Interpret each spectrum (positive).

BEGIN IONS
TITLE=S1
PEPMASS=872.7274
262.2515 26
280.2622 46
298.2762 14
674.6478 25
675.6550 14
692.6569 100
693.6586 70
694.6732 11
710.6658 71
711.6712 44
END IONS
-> Precursor loses C6H10O5 to 710.6658, C6H12O6 to 692.6569. No formula scored well. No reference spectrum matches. It comes off at 9.8 min.

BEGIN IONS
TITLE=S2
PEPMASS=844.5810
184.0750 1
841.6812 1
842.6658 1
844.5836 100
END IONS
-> Ion formula probably C49H83NO8P+. It comes off at 10.0 min.

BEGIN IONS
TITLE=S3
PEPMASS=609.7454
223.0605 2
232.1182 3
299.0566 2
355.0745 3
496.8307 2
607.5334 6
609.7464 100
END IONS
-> Likely siloxane background ion. This scan alone may not settle the call. Estimated probability 0.93. It comes off at 10.5 min.

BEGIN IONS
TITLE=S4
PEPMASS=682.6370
262.2508 64 C18H32N+
263.2390 14
280.2626 78 C18H34NO+
298.2723 42 C18H36NO2+
365.1386 14
384.3807 17 C24H50NO2+
646.6148 26
664.6249 100 C42H82NO4+ (loss of H2O)
665.6294 55
682.6370 18
END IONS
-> C42H84NO5+; most likely C42H83NO5 as [M+H]+. No structure assigned. This scan alone may not settle the call. Estimated probability 0.91. It comes off at 10.6 min.

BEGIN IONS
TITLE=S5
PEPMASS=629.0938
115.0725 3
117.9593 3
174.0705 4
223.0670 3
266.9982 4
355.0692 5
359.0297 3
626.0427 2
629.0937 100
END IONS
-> Likely siloxane background ion. This scan alone may not settle the call. Estimated probability 0.92. It comes off at 10.7 min.

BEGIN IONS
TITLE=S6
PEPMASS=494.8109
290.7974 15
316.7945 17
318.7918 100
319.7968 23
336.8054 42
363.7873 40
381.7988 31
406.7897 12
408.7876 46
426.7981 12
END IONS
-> Likely inorganic or metal-containing ion. Estimated probability 0.80. It comes off at 10.8 min.

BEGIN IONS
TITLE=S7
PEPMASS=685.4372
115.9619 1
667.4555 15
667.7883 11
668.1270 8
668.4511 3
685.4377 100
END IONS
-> Ion formula probably C42H63NaO4P+. Another ion of the same compound would help confirm this. It comes off at 11.4 min.

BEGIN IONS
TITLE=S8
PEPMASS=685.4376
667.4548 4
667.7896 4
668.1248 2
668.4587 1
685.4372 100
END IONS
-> Ion formula probably C42H63NaO4P+. Another ion of the same compound would help confirm this. It comes off at 11.5 min.

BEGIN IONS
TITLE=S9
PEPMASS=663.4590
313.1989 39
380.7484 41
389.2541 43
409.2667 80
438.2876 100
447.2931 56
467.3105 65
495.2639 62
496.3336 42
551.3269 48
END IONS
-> Ion formula probably C42H64O4P+. This scan alone may not settle the call. It comes off at 11.5 min.

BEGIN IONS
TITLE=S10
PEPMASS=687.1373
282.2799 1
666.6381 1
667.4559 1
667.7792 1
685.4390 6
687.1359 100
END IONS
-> Likely inorganic or metal-containing ion. This scan alone may not settle the call. Estimated probability 0.70. It comes off at 11.6 min.

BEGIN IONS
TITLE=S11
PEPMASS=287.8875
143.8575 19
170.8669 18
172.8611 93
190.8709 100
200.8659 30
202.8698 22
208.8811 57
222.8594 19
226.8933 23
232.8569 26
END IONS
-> Likely inorganic or metal-containing ion. Estimated probability 0.80. It comes off at 12.3 min.

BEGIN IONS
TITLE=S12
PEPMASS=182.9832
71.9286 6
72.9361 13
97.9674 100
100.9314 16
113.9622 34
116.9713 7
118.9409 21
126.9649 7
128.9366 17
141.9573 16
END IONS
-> Likely inorganic or metal-containing ion. Estimated probability 0.80. It comes off at 12.4 min.

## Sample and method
Organism or sample type: Homo sapiens
Acquired on: maXis
Sample: treatment: after probiotic supplement; clinical group: pregnant; method: C18 RP-UHPLC, positive, Bruker maXis Impact; material: vaginal swab
Study: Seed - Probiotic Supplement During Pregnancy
